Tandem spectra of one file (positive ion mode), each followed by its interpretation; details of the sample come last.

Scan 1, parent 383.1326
127.0916 3
127.1045 2
127.1145 3
127.1329 2
127.1493 2
127.1613 3
143.0341 3
156.9812 2
161.0957 17 C11H13O+
189.0905 19 C12H13O2+ (C6H10O7 lost)
189.8301 3
189.8466 3
189.8867 3
189.9074 2
189.9292 4
190.0198 2
190.0381 4
190.1145 2
191.7685 3
199.8522 2
207.1011 100 C12H15O3+ (C6H8O6 lost)
262.8420 4
313.9269 2
343.3008 4
348.8940 3
ID: Tentative composition C18H23O9+. Class: Organooxygen compounds. Observed at 6.8 min.
Structure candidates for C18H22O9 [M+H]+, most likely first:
- COc1ccc(C=CC(=O)C(C)OC2OC(C(=O)O)C(O)C(O)C2O)cc1: 10%
- none of these: 90%

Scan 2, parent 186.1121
70.9210 6
76.0391 12 C2H6NO2+ (C7H10O lost)
76.9194 5
83.0851 100 C6H11+ (C3H5NO3 lost)
90.9772 4
90.9835 7
90.9884 6
90.9946 5
91.0080 16
91.0211 15
91.0256 5
91.0431 5
91.0487 7
91.0583 11
91.0713 8
91.1011 10
91.1269 6
108.0695 5
111.0799 21 C7H11O+ (C2H5NO2 lost)
127.0983 8
127.1076 10
127.1556 8
127.1645 7
129.0429 4
143.0308 9
156.9771 6
168.1012 16 C9H14NO2+ (H2O lost)
173.0644 4
ID: Ion C9H16NO3+, likely [M+H]+ of C9H15NO3; structure open. Class: Carboxylic acids and derivatives. Observed at 5.7 min.

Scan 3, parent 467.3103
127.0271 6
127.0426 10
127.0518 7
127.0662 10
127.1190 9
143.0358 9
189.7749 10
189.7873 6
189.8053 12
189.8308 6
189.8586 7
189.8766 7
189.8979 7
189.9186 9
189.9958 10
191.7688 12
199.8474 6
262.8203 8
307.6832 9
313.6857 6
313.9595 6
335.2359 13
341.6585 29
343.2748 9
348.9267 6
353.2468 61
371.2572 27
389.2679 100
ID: Candidate ion formulas, none certain: C25H43N2O6+ 0.12. Observed at 8.9 min.

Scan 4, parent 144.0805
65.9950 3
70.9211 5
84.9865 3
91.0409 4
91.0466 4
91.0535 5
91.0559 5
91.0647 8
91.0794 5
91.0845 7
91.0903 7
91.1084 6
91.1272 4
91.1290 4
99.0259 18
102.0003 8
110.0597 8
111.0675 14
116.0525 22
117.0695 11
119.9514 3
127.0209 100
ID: Losses from the precursor: HCN to 117.0695. Observed at 4.2 min.

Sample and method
Organism or sample type: Homo sapiens
Instrument: LTQ Orbitrap
Time: 0 min
Method: positive ionization, DDA, LTQ Orbitrap
Treatment: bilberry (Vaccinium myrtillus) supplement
Material: urine
Dataset: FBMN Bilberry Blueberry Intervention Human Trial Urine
Keywords: Metabolomics, Clinical trial, Human Urine, High Resolution LC-MS
